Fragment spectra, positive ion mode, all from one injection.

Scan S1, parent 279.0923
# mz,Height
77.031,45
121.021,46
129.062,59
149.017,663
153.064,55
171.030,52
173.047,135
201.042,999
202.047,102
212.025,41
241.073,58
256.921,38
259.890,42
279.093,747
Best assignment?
Ion formula probably C18H16OP+. Much of the strong signal is not assigned to this ion. Elutes at 12.2 min. Energy setting: 15.

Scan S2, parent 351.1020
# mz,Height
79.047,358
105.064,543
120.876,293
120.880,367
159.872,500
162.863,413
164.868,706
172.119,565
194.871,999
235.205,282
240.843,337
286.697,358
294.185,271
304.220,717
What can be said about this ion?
Formula: undetermined. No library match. Elutes at 12.1 min. Energy setting: 15.

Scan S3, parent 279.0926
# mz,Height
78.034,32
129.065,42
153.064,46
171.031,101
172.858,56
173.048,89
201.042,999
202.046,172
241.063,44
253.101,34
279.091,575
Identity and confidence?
Composition C18H16OP+; not identified further. A better scan would help confirm this. Much of the strong signal is not assigned to this ion. Elutes at 12.5 min. Energy setting: 15.

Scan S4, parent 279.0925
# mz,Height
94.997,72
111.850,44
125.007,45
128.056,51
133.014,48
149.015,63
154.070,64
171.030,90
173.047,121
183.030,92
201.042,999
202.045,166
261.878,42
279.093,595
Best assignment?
Tentatively Triphenylphosphine oxide, O=P(c1ccccc1)(c1ccccc1)c1ccccc1 (C18H15OP, [M+H]+). Much of the strong signal is not assigned to this ion. Elutes at 12.3 min. Energy setting: 15.

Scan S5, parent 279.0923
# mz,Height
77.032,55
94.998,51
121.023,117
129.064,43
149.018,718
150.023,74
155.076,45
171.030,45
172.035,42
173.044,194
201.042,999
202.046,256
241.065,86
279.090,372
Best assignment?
Ion formula probably C18H16OP+. Much of the strong signal is not assigned to this ion. Elutes at 12.2 min. Energy setting: 15.

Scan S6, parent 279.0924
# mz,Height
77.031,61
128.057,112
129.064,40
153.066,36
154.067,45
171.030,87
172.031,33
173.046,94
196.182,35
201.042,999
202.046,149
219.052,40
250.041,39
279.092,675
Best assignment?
Tentatively Triphenylphosphine oxide, O=P(c1ccccc1)(c1ccccc1)c1ccccc1 (C18H15OP, [M+H]+). Much of the strong signal is not assigned to this ion. Elutes at 12.5 min. Energy setting: 15.

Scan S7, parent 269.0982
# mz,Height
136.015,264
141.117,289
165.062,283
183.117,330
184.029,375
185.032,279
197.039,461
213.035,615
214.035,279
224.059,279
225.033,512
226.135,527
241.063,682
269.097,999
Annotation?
Ion formula probably C17H17OS+. A better scan would help confirm this. Much of the strong signal is not assigned to this ion. Elutes at 12.3 min. Energy setting: 15.

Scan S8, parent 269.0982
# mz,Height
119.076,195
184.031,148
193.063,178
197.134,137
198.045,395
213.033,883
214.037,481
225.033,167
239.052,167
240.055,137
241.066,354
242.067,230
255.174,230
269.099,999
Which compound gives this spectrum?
Ion formula probably C17H17OS+. Much of the strong signal is not assigned to this ion. Elutes at 12.3 min. Energy setting: 15.

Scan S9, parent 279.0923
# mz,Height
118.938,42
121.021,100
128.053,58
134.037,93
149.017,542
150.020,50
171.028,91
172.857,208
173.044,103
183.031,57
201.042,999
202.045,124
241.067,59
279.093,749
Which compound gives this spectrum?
Ion formula probably C18H16OP+. Much of the strong signal is not assigned to this ion. Elutes at 12.2 min. Energy setting: 15.

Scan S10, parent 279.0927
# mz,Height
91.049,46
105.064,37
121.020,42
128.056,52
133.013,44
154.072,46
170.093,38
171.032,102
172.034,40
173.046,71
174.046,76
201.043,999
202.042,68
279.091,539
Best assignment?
Tentatively Triphenylphosphine oxide, O=P(c1ccccc1)(c1ccccc1)c1ccccc1 (C18H15OP, [M+H]+). Much of the strong signal is not assigned to this ion. Elutes at 12.3 min. Energy setting: 15.

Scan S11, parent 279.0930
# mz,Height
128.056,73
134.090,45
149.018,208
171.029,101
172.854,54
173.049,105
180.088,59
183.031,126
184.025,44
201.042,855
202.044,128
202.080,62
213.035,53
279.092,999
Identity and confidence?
Composition C18H16OP+; not identified further. Much of the strong signal is not assigned to this ion. Elutes at 12.1 min. Energy setting: 15.

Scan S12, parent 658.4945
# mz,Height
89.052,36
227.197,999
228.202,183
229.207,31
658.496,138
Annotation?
Formula candidates: C40H69NO4P+ (score 0.09, explains 78%). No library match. Elutes at 12.4 min. Energy setting: 15.

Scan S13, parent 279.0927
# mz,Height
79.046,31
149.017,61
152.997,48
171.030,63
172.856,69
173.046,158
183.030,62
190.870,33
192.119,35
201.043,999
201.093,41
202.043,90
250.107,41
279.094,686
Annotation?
Likely Triphenylphosphine oxide, O=P(c1ccccc1)(c1ccccc1)c1ccccc1 (C18H15OP, [M+H]+). Much of the strong signal is not assigned to this ion. Elutes at 12.4 min. Energy setting: 15.

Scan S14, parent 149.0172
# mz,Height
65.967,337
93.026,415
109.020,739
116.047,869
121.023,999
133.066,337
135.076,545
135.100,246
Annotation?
Precursor loses CO to 121.023. Formula: undetermined. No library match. Elutes at 12.2 min. Energy setting: 15.

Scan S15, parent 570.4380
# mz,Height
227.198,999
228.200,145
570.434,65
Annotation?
Formula candidates: C32H60NO7+ (score 0.32, explains 42%). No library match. Elutes at 12.4 min. Energy setting: 15.

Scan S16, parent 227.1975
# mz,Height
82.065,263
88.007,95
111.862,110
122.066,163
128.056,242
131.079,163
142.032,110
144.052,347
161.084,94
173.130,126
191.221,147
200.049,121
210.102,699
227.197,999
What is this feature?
Precursor loses HCl to 191.221. Formula: undetermined. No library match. Elutes at 12.5 min. Energy setting: 15.

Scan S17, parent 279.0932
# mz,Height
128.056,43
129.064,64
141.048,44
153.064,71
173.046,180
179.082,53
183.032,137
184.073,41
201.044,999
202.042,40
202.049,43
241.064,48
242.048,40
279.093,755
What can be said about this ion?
Ion C18H16OP+, likely [M+H]+ of C18H15OP; structure open. Likely class: Benzene and substituted derivatives. A better scan would help confirm this. Confidence 0.93. Elutes at 12.4 min. Energy setting: 15.
Chance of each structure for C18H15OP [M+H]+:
  0.10 Triphenylphosphine oxide, O=P(c1ccccc1)(c1ccccc1)c1ccccc1
  0.90 something else
Fragment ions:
  201.044 C12H10OP+ (loss of C6H6)
  279.093 precursor

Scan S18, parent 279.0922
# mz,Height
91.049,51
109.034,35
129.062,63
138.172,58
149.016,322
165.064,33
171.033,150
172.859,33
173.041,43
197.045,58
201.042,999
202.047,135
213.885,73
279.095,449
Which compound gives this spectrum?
Ion formula probably C18H16OP+. Much of the strong signal is not assigned to this ion. Elutes at 12.2 min. Energy setting: 15.

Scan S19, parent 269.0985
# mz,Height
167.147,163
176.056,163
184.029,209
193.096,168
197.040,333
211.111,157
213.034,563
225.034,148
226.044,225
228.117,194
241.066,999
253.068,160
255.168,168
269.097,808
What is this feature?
Tentatively 2,4-Diethyl-thioxanthen-9-one, CCc1cc(CC)c2sc3ccccc3c(=O)c2c1 (C17H16OS, [M+H]+). Likely class: Benzothiophenes. Confidence 0.54. Elutes at 12.3 min. Energy setting: 15.
Chance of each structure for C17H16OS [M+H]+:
  0.54 2,4-Diethyl-thioxanthen-9-one, CCc1cc(CC)c2sc3ccccc3c(=O)c2c1
  0.05 1,2-diethylthioxanthen-9-one, CCc1ccc2sc3ccccc3c(=O)c2c1CC
  0.03 1,4-diethylthioxanthen-9-one, CCc1ccc(CC)c2c(=O)c3ccccc3sc12
  0.38 something else
Fragment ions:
  197.040 C13H9S+ (loss of C4H8O)
  211.111 C15H15O+ (loss of C2H2S)
  213.034 C13H9OS+ (loss of C4H8)
  225.034 C14H9OS+ (loss of C3H8)
  241.066 C15H13OS+ (loss of C2H4)
  253.068 C16H13OS+ (loss of CH4)
  269.097 precursor

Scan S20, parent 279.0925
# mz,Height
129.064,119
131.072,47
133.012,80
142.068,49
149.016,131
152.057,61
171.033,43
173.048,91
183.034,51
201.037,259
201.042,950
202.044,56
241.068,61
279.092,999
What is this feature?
Composition C18H16OP+; not identified further. Much of the strong signal is not assigned to this ion. Elutes at 12.3 min. Energy setting: 15.

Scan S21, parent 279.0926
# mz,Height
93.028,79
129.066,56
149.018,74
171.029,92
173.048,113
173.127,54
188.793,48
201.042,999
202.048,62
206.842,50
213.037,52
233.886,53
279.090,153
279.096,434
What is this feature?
Composition C18H16OP+; not identified further. Much of the strong signal is not assigned to this ion. Elutes at 12.3 min. Energy setting: 15.

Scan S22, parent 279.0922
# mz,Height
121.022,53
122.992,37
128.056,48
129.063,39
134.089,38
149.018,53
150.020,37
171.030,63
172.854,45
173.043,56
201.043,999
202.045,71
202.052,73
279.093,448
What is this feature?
Tentatively Triphenylphosphine oxide, O=P(c1ccccc1)(c1ccccc1)c1ccccc1 (C18H15OP, [M+H]+). Likely class: Benzene and substituted derivatives. A better scan would help confirm this. Confidence 0.58. Elutes at 12.3 min. Energy setting: 15.
Chance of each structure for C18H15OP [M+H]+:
  0.58 Triphenylphosphine oxide, O=P(c1ccccc1)(c1ccccc1)c1ccccc1
  0.42 something else
Fragment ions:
  201.043 C12H10OP+ (loss of C6H6)
  279.093 precursor

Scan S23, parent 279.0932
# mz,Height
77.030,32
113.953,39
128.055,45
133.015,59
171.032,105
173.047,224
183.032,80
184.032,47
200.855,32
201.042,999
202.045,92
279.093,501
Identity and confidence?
Likely Triphenylphosphine oxide, O=P(c1ccccc1)(c1ccccc1)c1ccccc1 (C18H15OP, [M+H]+). Much of the strong signal is not assigned to this ion. Elutes at 12.4 min. Energy setting: 15.

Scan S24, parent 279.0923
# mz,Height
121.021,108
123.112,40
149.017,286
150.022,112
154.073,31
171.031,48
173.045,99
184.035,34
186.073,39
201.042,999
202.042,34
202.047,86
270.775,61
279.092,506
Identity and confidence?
Composition C18H16OP+; not identified further. Much of the strong signal is not assigned to this ion. Elutes at 12.2 min. Energy setting: 15.

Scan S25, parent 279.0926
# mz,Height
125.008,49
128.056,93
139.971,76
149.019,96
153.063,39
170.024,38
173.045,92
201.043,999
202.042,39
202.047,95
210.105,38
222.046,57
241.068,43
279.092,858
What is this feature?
Tentatively Triphenylphosphine oxide, O=P(c1ccccc1)(c1ccccc1)c1ccccc1 (C18H15OP, [M+H]+). Likely class: Benzene and substituted derivatives. Confidence 0.62. Elutes at 12.3 min. Energy setting: 15.
Chance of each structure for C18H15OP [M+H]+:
  0.62 Triphenylphosphine oxide, O=P(c1ccccc1)(c1ccccc1)c1ccccc1
  0.38 something else
Fragment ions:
  201.043 C12H10OP+ (loss of C6H6)
  279.092 precursor

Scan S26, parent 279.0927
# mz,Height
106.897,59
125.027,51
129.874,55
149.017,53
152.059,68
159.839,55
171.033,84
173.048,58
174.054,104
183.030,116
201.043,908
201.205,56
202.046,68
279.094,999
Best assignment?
Composition C18H16OP+; not identified further. Much of the strong signal is not assigned to this ion. Elutes at 12.3 min. Energy setting: 15.

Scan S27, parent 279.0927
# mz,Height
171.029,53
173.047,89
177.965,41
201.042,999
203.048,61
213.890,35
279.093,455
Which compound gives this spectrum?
Tentatively Triphenylphosphine oxide, O=P(c1ccccc1)(c1ccccc1)c1ccccc1 (C18H15OP, [M+H]+). Much of the strong signal is not assigned to this ion. Elutes at 12.4 min. Energy setting: 15.

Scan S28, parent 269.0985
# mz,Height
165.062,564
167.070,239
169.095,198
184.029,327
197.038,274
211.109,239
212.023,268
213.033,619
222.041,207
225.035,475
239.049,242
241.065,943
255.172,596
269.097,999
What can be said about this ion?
Tentatively 2,4-Diethyl-thioxanthen-9-one, CCc1cc(CC)c2sc3ccccc3c(=O)c2c1 (C17H16OS, [M+H]+). Much of the strong signal is not assigned to this ion. Elutes at 12.3 min. Energy setting: 15.

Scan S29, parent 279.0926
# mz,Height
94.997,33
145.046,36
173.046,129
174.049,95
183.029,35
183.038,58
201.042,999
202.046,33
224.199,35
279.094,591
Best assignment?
Tentatively Triphenylphosphine oxide, O=P(c1ccccc1)(c1ccccc1)c1ccccc1 (C18H15OP, [M+H]+). Much of the strong signal is not assigned to this ion. Elutes at 12.4 min. Energy setting: 15.

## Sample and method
MS platform: Waters SYNAPT G2-S
